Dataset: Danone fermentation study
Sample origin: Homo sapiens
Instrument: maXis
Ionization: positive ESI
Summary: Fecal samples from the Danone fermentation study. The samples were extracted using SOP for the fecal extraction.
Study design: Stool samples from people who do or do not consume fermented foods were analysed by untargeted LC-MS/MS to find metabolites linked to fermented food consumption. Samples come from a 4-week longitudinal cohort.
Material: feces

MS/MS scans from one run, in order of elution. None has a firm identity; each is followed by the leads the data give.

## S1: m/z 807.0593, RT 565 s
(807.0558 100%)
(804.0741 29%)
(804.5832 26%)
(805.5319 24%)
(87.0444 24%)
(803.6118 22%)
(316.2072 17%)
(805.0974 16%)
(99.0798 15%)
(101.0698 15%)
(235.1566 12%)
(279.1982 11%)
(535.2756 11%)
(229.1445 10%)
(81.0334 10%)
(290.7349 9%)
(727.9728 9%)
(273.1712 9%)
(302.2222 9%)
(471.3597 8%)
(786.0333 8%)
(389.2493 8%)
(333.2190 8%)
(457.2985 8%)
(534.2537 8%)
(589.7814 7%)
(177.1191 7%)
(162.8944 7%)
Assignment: Fragments with one fitting formula: 87.0444 C4H7O2+, 81.0334 C5H5O+.

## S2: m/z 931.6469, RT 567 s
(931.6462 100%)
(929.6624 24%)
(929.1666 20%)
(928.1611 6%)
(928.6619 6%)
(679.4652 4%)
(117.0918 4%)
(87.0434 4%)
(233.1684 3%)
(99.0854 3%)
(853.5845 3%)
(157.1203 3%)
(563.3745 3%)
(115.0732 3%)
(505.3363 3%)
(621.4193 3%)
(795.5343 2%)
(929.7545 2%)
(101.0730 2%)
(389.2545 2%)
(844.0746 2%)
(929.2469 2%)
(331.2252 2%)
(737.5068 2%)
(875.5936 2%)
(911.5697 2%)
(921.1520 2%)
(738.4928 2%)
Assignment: Fragments with one fitting formula: 87.0434 C4H7O2+.

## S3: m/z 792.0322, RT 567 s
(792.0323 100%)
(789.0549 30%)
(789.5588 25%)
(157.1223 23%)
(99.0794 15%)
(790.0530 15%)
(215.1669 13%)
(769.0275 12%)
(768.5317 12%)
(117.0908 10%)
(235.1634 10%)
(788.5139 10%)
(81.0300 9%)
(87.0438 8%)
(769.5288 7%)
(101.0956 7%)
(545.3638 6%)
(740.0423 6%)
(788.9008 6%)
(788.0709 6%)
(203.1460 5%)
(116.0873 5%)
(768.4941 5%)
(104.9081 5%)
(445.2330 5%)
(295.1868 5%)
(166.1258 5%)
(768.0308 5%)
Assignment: Fragments with one fitting formula: 157.1223 C9H17O2+, 117.0908 C6H13O2+, 87.0438 C4H7O2+.

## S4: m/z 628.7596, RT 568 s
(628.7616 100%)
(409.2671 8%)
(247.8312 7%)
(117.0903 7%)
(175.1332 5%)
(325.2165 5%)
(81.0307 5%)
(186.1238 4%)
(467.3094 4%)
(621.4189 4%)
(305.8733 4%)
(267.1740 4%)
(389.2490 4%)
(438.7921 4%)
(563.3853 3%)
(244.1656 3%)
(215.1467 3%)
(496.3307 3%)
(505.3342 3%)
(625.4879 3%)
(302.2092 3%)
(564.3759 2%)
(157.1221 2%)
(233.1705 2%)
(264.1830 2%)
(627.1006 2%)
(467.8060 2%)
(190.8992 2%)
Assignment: Likely inorganic or metal-containing ion. A better scan would help confirm this.

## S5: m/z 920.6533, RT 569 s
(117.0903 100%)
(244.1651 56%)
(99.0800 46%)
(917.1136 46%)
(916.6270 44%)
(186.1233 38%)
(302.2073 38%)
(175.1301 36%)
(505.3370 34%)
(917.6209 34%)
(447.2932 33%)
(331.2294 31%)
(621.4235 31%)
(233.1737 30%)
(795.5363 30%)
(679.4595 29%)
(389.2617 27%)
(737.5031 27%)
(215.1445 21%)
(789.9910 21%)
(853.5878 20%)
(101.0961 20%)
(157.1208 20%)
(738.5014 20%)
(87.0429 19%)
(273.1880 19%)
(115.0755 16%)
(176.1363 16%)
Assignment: Fragments with one fitting formula: 115.0755 C6H11O2+, 101.0961 C6H13O+.

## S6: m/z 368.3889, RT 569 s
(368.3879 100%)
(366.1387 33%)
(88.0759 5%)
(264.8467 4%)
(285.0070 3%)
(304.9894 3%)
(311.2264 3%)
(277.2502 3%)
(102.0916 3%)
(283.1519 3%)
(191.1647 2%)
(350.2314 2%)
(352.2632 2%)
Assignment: Fragments with one fitting formula: 102.0916 C5H12NO+, 88.0759 C4H10NO+.

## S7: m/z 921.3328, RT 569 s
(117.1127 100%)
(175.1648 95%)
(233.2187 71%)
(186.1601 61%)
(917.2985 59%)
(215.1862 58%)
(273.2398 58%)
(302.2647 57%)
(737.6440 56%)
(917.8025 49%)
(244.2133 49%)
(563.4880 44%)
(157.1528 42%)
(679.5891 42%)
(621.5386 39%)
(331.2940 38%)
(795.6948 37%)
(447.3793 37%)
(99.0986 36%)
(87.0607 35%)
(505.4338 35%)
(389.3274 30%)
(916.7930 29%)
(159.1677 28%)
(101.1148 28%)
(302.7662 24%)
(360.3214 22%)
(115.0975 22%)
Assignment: Fragments with one fitting formula: 117.1127 C4H13N4+, 115.0975 C4H11N4+.

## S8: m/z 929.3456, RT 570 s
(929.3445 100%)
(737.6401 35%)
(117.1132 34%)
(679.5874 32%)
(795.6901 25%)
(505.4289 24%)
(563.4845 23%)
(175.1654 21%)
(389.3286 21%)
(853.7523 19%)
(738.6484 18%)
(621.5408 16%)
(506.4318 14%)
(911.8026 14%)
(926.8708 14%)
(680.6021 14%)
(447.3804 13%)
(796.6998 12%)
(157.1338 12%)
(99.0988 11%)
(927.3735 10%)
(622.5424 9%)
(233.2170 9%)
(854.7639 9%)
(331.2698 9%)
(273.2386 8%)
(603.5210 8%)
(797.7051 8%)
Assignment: Fragments with one fitting formula: 157.1338 C8H17N2O+, 117.1132 C4H13N4+.

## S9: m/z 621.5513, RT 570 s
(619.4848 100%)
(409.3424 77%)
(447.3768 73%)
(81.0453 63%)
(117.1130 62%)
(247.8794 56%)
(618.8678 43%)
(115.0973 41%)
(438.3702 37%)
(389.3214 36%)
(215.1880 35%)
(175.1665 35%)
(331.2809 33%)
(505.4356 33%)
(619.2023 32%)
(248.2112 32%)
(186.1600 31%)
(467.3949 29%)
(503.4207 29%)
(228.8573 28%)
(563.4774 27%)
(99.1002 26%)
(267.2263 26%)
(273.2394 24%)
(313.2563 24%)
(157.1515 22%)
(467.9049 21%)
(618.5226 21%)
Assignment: Fragments with one fitting formula: 117.1130 C4H13N4+, 115.0973 C4H11N4+, 81.0453 C4H5N2+.

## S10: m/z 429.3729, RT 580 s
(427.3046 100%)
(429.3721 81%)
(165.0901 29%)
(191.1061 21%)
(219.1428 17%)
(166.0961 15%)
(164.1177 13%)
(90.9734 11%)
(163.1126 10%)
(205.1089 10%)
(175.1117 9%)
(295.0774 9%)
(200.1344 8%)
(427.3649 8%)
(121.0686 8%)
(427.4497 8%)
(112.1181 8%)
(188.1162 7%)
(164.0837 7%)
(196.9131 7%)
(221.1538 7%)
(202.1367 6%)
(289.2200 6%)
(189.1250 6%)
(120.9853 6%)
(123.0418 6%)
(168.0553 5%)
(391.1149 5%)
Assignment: Ion formula probably C29H49O2+.

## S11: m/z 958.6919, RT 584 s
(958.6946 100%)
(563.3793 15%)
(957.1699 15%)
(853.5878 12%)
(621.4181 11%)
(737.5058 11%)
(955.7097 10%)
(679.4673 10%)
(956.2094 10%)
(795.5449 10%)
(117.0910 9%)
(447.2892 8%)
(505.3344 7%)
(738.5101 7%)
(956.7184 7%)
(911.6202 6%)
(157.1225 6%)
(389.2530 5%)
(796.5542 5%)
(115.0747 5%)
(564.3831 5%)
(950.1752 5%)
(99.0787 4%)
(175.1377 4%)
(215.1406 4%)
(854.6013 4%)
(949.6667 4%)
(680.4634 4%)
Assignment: Fragments with one fitting formula: 157.1225 C9H17O2+, 117.0910 C6H13O2+.

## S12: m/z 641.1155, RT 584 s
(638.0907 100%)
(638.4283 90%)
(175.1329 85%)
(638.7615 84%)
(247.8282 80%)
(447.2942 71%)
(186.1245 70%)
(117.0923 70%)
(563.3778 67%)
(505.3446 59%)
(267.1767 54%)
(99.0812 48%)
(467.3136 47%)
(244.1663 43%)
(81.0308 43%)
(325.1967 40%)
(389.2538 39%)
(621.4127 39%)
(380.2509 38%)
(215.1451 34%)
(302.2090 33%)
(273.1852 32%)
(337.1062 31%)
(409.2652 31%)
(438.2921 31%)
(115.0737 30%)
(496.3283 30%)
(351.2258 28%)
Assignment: Ion formula probably C30H25O16+. A better scan would help confirm this. Some main peaks are unassigned, so the spectrum may be mixed.

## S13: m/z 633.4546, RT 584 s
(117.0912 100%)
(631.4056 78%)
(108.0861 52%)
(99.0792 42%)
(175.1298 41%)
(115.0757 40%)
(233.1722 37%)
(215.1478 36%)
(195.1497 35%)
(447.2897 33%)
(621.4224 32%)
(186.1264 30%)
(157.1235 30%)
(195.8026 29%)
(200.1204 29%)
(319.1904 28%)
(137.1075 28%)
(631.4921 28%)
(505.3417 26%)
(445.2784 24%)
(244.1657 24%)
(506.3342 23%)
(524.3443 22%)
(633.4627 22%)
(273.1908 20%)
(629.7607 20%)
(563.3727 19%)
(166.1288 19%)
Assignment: Fragments with one fitting formula: 137.1075 C8H13N2+, 117.0912 C6H13O2+, 115.0757 C6H11O2+.

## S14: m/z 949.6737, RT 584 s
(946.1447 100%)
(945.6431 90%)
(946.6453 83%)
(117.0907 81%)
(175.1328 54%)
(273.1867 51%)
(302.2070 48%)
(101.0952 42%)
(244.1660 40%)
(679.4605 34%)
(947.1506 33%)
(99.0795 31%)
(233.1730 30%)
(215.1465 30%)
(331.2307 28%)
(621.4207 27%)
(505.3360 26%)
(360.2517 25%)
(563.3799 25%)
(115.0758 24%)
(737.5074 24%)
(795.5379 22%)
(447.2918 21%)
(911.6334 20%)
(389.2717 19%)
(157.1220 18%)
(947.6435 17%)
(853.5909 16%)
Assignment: Fragments with one fitting formula: 157.1220 C9H17O2+, 117.0907 C6H13O2+, 115.0758 C6H11O2+.

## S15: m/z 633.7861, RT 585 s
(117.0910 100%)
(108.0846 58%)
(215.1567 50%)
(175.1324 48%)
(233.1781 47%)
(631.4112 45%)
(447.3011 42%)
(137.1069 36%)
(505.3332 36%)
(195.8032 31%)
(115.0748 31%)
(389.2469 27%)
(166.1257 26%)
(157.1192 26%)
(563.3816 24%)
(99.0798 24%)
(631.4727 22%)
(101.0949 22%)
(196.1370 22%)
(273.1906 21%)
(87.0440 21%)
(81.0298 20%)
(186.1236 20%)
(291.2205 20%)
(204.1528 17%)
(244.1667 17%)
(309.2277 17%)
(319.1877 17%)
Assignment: Fragments with one fitting formula: 137.1069 C8H13N2+, 117.0910 C6H13O2+, 87.0440 C4H7O2+.
